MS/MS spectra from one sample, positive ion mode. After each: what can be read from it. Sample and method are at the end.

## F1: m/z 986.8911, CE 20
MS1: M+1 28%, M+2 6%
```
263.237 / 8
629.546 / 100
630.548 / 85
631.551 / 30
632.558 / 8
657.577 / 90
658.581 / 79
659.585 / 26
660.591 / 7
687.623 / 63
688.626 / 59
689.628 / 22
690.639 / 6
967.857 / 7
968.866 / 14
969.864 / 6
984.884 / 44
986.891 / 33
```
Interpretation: Ion formula C63H118NO6+; adduct and structure open. The selected precursor is its M+2 isotope peak. Observed at 620 s.

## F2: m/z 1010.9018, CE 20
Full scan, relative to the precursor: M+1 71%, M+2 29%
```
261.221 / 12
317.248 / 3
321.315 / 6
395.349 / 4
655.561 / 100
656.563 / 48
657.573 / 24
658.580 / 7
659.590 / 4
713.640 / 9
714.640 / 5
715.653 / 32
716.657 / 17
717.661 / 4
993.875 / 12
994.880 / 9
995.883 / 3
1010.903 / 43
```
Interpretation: Ion formula C65H120NO6+; adduct and structure open. Observed at 620 s.

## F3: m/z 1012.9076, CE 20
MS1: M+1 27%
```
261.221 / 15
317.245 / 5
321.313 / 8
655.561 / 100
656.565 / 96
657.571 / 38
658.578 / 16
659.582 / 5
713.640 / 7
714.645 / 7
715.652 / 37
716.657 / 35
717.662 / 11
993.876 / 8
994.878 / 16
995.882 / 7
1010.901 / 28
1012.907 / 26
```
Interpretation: Ion formula C65H120NO6+; adduct and structure open. Class: Glycerolipids. The selected precursor is its M+2 isotope peak. (p = 0.91). Observed at 621 s.

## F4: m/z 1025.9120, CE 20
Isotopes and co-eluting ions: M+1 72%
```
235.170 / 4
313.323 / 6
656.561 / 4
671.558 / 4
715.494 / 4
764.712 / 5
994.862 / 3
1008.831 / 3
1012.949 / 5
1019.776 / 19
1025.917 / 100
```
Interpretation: Ion formula C65H121N2O6+; adduct and structure open. This ion alone may not settle the call. Observed at 621 s.

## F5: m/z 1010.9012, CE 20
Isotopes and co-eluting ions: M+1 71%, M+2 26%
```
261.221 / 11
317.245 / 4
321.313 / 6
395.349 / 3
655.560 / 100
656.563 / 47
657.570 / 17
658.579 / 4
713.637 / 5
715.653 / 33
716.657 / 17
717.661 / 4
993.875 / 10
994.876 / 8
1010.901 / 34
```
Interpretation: Ion formula C65H120NO6+; adduct and structure open. Observed at 621 s.

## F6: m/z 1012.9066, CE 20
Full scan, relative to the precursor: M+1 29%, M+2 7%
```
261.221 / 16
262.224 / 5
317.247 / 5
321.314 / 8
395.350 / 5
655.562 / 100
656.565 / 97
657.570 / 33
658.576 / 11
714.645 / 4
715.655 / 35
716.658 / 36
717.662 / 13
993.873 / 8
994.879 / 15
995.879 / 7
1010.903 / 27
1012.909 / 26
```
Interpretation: Ion formula C65H120NO6+; adduct and structure open. The selected precursor is its M+2 isotope peak. Observed at 621 s.

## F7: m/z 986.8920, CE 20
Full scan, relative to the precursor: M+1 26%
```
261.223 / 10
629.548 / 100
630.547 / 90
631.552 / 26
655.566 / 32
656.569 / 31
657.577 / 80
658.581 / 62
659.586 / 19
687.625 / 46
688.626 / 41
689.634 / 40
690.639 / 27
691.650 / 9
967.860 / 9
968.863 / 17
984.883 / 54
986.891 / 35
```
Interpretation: Ion formula C63H118NO6+; adduct and structure open. Class: Glycerolipids. The selected precursor is its M+2 isotope peak. (p = 0.93). Observed at 622 s.

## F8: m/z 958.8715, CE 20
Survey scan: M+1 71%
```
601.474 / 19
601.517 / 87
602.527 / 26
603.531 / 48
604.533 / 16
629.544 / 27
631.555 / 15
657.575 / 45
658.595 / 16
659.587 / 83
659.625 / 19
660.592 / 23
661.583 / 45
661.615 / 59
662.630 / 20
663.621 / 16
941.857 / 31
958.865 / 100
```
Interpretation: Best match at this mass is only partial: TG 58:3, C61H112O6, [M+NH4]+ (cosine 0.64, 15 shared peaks). Observed at 622 s.

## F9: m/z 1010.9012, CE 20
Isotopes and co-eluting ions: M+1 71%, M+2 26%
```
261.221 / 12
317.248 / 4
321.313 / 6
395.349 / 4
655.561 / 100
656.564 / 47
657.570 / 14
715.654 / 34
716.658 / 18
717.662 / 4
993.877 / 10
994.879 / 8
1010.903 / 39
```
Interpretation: Ion formula C65H120NO6+; adduct and structure open. Observed at 622 s.

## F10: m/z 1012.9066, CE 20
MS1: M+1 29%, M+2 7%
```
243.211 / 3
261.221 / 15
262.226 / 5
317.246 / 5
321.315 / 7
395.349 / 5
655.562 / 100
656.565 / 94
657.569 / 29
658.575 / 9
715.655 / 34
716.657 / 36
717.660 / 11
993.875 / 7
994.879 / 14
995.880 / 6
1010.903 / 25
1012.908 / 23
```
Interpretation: Ion formula C65H120NO6+; adduct and structure open. The selected precursor is its M+2 isotope peak. Observed at 622 s.

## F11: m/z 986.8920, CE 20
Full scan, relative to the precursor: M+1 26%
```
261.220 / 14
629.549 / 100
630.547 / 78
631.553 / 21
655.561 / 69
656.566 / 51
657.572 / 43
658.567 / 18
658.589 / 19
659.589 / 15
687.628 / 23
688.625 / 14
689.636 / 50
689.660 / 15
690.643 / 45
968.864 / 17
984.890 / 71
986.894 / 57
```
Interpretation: Ion formula probably C63H118NO6+. Class: Glycerolipids. The selected precursor is its M+2 isotope peak. (p = 0.86). Observed at 623 s.

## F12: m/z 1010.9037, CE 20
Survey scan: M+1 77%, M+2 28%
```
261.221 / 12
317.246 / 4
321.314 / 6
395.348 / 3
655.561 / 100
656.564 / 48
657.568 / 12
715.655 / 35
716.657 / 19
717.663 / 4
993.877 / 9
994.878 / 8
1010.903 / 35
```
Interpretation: Ion formula C65H120NO6+; adduct and structure open. Observed at 624 s.

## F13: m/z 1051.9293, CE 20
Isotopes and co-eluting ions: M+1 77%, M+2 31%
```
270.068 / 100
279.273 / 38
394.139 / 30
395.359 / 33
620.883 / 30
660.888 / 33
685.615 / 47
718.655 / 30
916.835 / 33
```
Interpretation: Ion formula C67H123N2O6+; adduct and structure open. This ion alone may not settle the call. Observed at 624 s.

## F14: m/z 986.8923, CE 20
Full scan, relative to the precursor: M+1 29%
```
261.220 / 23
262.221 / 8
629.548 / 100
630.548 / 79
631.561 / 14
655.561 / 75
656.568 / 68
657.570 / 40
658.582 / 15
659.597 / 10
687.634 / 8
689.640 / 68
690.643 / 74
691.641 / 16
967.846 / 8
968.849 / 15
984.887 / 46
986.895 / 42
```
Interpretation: Ion formula probably C63H118NO6+. Class: Glycerolipids. The selected precursor is its M+2 isotope peak. (p = 0.80). Observed at 624 s.

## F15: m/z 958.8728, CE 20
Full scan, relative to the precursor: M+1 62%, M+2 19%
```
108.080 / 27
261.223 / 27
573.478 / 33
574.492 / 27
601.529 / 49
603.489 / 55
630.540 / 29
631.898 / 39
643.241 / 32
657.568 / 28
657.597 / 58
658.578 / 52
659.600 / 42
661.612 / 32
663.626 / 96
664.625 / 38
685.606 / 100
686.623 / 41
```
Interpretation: Ion formula C61H116NO6+; adduct and structure open. Class: Glycerolipids. (p = 0.97). Observed at 624 s.
Peak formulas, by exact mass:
- 573.478 = C36H63NO4+•
- 603.489 = C37H65NO5+•
- 657.568 = C42H75NO4+•
- 658.578 = C42H76NO4+
- 659.600 = C43H79O4+
- 661.612 = C43H81O4+
- 663.626 = C43H83O4+
- 664.625 = C42H82NO4+
- 686.623 = C45H82O4+•

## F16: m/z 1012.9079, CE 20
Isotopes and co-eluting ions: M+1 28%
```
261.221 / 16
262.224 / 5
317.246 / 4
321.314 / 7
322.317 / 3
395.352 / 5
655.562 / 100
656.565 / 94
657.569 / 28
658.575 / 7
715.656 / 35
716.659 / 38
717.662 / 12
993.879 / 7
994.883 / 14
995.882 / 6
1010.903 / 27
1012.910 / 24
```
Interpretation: Ion formula C65H120NO6+; adduct and structure open. The selected precursor is its M+2 isotope peak. Observed at 625 s.

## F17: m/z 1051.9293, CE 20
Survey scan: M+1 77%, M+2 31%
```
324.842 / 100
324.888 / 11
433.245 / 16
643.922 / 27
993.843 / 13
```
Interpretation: Ion formula C67H123N2O6+; adduct and structure open. This ion alone may not settle the call. Observed at 625 s.

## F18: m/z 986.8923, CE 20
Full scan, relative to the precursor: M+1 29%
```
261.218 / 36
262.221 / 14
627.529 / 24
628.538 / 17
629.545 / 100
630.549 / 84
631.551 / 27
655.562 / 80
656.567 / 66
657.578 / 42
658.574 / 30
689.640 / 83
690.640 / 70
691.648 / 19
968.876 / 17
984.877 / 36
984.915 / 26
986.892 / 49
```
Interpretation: Ion formula probably C63H118NO6+. The selected precursor is its M+2 isotope peak. Observed at 625 s.

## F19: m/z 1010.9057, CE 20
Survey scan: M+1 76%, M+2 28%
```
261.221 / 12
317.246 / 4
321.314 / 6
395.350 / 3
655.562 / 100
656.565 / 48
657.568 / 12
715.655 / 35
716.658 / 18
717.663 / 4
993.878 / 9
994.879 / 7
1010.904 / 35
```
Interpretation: Ion formula C65H120NO6+; adduct and structure open. Observed at 626 s.

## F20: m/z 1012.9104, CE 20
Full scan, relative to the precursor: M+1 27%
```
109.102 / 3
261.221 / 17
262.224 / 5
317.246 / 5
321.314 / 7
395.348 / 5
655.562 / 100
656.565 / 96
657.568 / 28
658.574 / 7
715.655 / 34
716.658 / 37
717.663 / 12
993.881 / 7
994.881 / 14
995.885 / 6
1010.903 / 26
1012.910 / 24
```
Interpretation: Ion formula C65H120NO6+; adduct and structure open. The selected precursor is its M+2 isotope peak. Observed at 626 s.

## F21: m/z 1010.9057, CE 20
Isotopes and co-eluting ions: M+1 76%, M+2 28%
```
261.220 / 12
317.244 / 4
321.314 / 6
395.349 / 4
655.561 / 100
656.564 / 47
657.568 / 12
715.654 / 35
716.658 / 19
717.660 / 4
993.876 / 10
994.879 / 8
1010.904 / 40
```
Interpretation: Ion formula C65H120NO6+; adduct and structure open. Observed at 626 s.

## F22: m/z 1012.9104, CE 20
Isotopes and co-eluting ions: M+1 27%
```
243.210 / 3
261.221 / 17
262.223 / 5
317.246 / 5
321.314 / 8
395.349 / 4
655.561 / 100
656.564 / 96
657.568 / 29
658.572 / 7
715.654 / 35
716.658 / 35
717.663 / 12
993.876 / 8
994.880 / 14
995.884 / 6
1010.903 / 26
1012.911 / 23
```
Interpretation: Ion formula C65H120NO6+; adduct and structure open. Class: Glycerolipids. The selected precursor is its M+2 isotope peak. (p = 0.92). Observed at 627 s.

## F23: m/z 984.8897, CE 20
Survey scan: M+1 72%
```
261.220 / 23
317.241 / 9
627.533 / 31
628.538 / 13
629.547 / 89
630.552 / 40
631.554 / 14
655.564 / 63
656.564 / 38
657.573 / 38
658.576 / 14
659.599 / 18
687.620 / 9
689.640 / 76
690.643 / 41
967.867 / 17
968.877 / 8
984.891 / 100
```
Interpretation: Ion formula C63H118NO6+; adduct and structure open. Observed at 627 s.

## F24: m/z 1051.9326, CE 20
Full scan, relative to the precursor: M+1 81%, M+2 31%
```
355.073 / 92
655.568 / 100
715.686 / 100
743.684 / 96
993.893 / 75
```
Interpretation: Ion formula probably C67H123N2O6+. This ion alone may not settle the call. (p = 0.90). Observed at 627 s.
Peak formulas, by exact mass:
- 655.568 = C43H75O4+
- 715.686 = C50H87N2+
- 743.684 = C44H91N2O6+
- 993.893 = C64H117N2O5+

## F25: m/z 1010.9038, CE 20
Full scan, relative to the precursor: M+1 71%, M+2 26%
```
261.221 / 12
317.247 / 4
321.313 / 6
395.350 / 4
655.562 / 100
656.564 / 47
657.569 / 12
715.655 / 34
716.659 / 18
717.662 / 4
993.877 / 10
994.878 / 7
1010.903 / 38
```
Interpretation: Ion formula C65H120NO6+; adduct and structure open. Observed at 627 s.

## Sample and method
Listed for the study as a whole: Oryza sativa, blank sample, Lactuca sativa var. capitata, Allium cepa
Mass spectrometer: Waters Xevo G2 Q-Tof
Sample: tissue: seed; organism: Brassica napus
Title: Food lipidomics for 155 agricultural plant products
